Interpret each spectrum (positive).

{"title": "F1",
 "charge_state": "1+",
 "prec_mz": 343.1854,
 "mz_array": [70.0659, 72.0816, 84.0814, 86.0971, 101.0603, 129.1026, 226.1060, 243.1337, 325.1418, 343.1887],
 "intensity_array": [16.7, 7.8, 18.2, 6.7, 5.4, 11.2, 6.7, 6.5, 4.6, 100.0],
 "annotation": ["C4H8N+", "C4H10N+", "C5H10N+", "C5H12N+", "C5H9O2+", "C6H13N2O+", "", "", "", "precursor"]}
Annotation: Tentative composition C16H27N2O6+. This scan alone may not settle the call. Elutes at 0.5 min.

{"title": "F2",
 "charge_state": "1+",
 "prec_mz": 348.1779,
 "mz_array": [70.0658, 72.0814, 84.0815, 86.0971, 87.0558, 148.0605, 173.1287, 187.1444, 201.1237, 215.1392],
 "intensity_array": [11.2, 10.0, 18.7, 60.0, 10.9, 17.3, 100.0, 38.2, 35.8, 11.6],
 "annotation": ["C4H8N+", "C4H10N+", "C5H10N+", "C5H12N+", "C3H7N2O+", "C5H10NO4+", "C8H17N2O2+ (loss of C6H9NO5)", "C9H19N2O2+ (loss of C5H7NO5)", "C9H17N2O3+ (loss of C5H9NO4)", "C10H19N2O3+ (loss of C4H7NO4)"]}
Annotation: Likely formula C14H25N3O7 ([M+H]+, ion C14H26N3O7+). Elutes at 0.5 min.
Ranked candidates for C14H25N3O7 [M+H]+: Leu-Ser-Glu, CC(C)CC(N)C(=O)NC(CO)C(=O)NC(CCC(=O)O)C(=O)O: 17%; something else: 83%

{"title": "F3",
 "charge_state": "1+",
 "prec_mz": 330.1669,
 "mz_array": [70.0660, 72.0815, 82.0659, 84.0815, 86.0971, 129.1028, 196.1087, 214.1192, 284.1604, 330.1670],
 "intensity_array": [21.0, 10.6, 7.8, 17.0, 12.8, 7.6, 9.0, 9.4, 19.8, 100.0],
 "annotation": ["C4H8N+", "C4H10N+", "C5H8N+", "C5H10N+", "C5H12N+", "C6H13N2O+", "C9H14N3O2+ (loss of C5H10O4)", "C9H16N3O3+ (loss of C5H8O3)", "C13H22N3O4+ (loss of CH2O2)", "precursor"]}
Annotation: Tentative composition C14H24N3O6+. This ion alone may not settle the call. Elutes at 0.5 min.

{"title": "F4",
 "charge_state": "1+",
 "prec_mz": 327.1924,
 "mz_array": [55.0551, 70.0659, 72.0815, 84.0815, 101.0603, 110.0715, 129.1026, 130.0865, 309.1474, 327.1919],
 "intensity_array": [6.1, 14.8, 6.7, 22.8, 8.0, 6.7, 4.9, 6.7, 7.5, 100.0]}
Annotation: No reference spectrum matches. Tentative formulas, best first: C16H27N2O5+ (score 0.13, explains 76%). Fragments with one fitting formula: 130.0865 C6H12NO2+, 129.1026 C6H13N2O+, 110.0715 C5H8N3+, 101.0603 C5H9O2+, 84.0815 C5H10N+, 72.0815 C4H10N+, 70.0659 C4H8N+. Possible markers: 110.0715 (histidine immonium), 84.0815 (lysine or pipecolate immonium), 70.0659 (proline immonium). Elutes at 0.5 min.

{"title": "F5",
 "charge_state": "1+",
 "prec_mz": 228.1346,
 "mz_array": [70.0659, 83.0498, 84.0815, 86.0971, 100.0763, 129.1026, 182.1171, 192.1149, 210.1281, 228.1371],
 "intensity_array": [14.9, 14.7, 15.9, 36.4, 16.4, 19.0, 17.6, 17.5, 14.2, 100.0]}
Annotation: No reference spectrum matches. No formula scored well. Mass differences fit 2 H2O to 192.1149. Fragments with one fitting formula: 129.1026 C6H13N2O+, 100.0763 C5H10NO+, 86.0971 C5H12N+, 84.0815 C5H10N+, 83.0498 C5H7O+, 70.0659 C4H8N+. Possible markers: 86.0971 (leucine or isoleucine immonium), 84.0815 (lysine or pipecolate immonium), 70.0659 (proline immonium). Elutes at 0.5 min.

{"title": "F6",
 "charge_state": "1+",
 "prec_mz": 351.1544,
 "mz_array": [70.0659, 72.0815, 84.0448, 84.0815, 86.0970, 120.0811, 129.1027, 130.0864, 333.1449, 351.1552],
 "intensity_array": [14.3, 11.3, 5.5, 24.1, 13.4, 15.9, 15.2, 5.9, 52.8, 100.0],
 "annotation": ["C4H8N+", "C4H10N+", "C4H6NO+", "C5H10N+", "C5H12N+", "C8H10N+", "C6H13N2O+", "C6H12NO2+", "", "precursor"]}
Annotation: Tentative composition C15H24N2NaO6+. This ion alone may not settle the call. Elutes at 0.5 min.

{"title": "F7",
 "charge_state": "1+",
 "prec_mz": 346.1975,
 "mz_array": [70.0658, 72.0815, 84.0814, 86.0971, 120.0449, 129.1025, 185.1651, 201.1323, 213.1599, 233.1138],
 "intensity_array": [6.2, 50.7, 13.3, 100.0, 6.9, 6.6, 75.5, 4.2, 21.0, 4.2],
 "annotation": ["C4H8N+", "C4H10N+", "C5H10N+", "C5H12N+", "C7H6NO+", "C6H13N2O+", "C10H21N2O+ (loss of C5H7NO5)", "", "C11H21N2O2+ (loss of C4H7NO4)", "C9H17N2O5+ (loss of C6H11NO)"]}
Annotation: Likely formula C15H27N3O6 ([M+H]+, ion C15H28N3O6+). Likely class: Polypeptides. Elutes at 0.5 min.
Ranked candidates for C15H27N3O6 [M+H]+: Val-Leu-Asp, CC(C)CC(NC(=O)C(N)C(C)C)C(=O)NC(CC(=O)O)C(=O)O: 11%; Val-Ile-Asp, CCC(C)C(NC(=O)C(N)C(C)C)C(=O)NC(CC(=O)O)C(=O)O: 5%; Leu-Val-Asp, CC(C)CC(N)C(=O)NC(C(=O)NC(CC(=O)O)C(=O)O)C(C)C: 3%; something else: 81%

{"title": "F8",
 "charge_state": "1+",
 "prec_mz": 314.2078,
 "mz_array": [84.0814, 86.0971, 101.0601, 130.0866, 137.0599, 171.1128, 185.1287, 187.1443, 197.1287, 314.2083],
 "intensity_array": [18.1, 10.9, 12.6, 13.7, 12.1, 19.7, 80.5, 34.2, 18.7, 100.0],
 "annotation": ["C5H10N+", "C5H12N+", "C5H9O2+", "C6H12NO2+ (loss of C9H16N2O2)", "C8H9O2+ (loss of C7H19N3O2)", "C8H15N2O2+ (loss of C7H13NO2)", "C9H17N2O2+ (loss of C6H11NO2)", "C9H19N2O2+ (loss of C6H9NO2)", "C10H17N2O2+ (loss of C5H11NO2)", "precursor"]}
Annotation: Tentative composition C15H28N3O4+. This ion alone may not settle the call. Elutes at 0.5 min.

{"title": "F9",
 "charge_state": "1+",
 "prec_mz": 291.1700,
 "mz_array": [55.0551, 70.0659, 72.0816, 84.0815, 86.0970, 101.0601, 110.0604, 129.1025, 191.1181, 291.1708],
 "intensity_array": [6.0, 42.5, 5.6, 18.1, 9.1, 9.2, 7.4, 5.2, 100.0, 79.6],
 "annotation": ["C4H7+", "C4H8N+", "C4H10N+", "C5H10N+", "C5H12N+", "C5H9O2+ (loss of C11H14N2O)", "C6H8NO+ (loss of C10H15NO2)", "C6H13N2O+ (loss of C10H10O2)", "C11H15N2O+ (loss of C5H8O2)", "precursor"]}
Annotation: Tentative composition C16H23N2O3+. Elutes at 0.6 min.

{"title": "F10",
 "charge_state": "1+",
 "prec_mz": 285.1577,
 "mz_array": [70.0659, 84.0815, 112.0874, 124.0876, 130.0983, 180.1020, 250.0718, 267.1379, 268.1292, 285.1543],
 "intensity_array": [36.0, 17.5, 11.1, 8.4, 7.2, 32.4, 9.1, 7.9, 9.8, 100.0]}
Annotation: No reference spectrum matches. No formula scored well. Fragments with one fitting formula: 130.0983 C5H12N3O+, 124.0876 C6H10N3+, 112.0874 C5H10N3+, 84.0815 C5H10N+, 70.0659 C4H8N+. Possible markers: 84.0815 (lysine or pipecolate immonium), 70.0659 (proline immonium). Elutes at 0.6 min.

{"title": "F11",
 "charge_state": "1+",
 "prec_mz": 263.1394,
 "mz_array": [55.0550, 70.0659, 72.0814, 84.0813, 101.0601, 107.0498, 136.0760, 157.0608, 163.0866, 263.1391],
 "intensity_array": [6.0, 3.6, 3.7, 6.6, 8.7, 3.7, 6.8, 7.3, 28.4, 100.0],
 "annotation": ["C4H7+", "C4H8N+ (loss of C10H11NO3)", "C4H10N+ (loss of C10H9NO3)", "C5H10N+ (loss of C9H9NO3)", "C5H9O2+ (loss of C9H10N2O)", "C7H7O+ (loss of C7H12N2O2)", "C8H10NO+ (loss of C6H9NO2)", "C6H9N2O3+ (loss of C8H10)", "C9H11N2O+ (loss of C5H8O2)", "precursor"]}
Annotation: Composition C14H19N2O3+; not identified further. This scan alone may not settle the call. Elutes at 0.6 min.

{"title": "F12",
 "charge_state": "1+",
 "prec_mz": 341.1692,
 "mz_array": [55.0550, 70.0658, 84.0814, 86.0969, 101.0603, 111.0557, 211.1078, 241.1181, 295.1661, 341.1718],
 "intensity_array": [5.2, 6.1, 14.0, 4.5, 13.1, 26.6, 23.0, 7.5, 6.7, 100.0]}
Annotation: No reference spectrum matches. No formula scored well. Fragments with one fitting formula: 111.0557 C5H7N2O+, 101.0603 C5H9O2+, 86.0969 C5H12N+, 84.0814 C5H10N+, 70.0658 C4H8N+. Possible markers: 86.0969 (leucine or isoleucine immonium), 84.0814 (lysine or pipecolate immonium), 70.0658 (proline immonium). Elutes at 0.6 min.

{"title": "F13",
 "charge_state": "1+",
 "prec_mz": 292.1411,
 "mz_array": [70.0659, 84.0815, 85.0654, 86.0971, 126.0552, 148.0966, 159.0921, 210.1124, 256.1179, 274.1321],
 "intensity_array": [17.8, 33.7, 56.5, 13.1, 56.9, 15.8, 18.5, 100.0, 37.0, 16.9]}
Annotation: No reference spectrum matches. Tentative formulas, best first: C13H18N5O3+ (score 0.10, explains 78%). Mass differences fit H2O to 274.1321. Fragments with one fitting formula: 159.0921 C10H11N2+, 126.0552 C6H8NO2+, 86.0971 C5H12N+, 85.0654 C5H9O+, 84.0815 C5H10N+, 70.0659 C4H8N+. Possible markers: 159.0921 (tryptophan immonium), 84.0815 (lysine or pipecolate immonium), 70.0659 (proline immonium). Elutes at 0.6 min.

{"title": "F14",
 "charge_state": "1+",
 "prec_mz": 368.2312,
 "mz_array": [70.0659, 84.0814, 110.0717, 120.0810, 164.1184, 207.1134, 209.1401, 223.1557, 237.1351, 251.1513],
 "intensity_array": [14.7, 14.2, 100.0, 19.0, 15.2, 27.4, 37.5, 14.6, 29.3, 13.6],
 "annotation": ["C4H8N+", "C5H10N+", "C5H8N3+", "C8H10N+", "C9H14N3+", "C11H15N2O2+ (loss of C6H15N3O2)", "C10H17N4O+ (loss of C7H13NO3)", "C11H19N4O+ (loss of C6H11NO3)", "C11H17N4O2+ (loss of C6H13NO2)", "C12H19N4O2+ (loss of C5H11NO2)"]}
Annotation: Likely formula C17H29N5O4 ([M+H]+, ion C17H30N5O4+). Elutes at 0.6 min.
Ranked candidates for C17H29N5O4 [M+H]+: CCC(C)C(NC(=O)C(NC(=O)C(N)Cc1cnc[nH]1)C(C)C)C(=O)O: 17%; CC(C)CC(NC(=O)C(NC(=O)C(N)Cc1cnc[nH]1)C(C)C)C(=O)O: 6%; something else: 77%

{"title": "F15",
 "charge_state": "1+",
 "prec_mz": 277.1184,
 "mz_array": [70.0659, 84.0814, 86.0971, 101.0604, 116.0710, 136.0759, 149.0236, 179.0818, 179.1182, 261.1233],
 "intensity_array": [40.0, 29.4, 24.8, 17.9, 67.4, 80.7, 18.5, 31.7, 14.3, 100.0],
 "annotation": ["C4H8N+", "C5H10N+ (loss of C9H7NO4)", "C5H12N+ (loss of C9H5NO4)", "C5H9O2+ (loss of C9H8N2O2)", "C5H10NO2+ (loss of C9H7NO2)", "C8H10NO+ (loss of C6H7NO3)", "C8H5O3+ (loss of C6H12N2O)", "C9H11N2O2+ (loss of C5H6O2)", "C10H15N2O+ (loss of C4H2O3)", ""]}
Annotation: Tentative composition C14H17N2O4+. Elutes at 0.7 min.

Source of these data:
Source: Homo sapiens
Acquired on: Q Exactive
Sample metadata: time: visit T1; clinical group: rheumatoid arthritis; material: feces; method: C18 reverse phase, ESI positive, Q Exactive; extract: methanol-water (1:1); treatment: anti-inflammatory diet
Study: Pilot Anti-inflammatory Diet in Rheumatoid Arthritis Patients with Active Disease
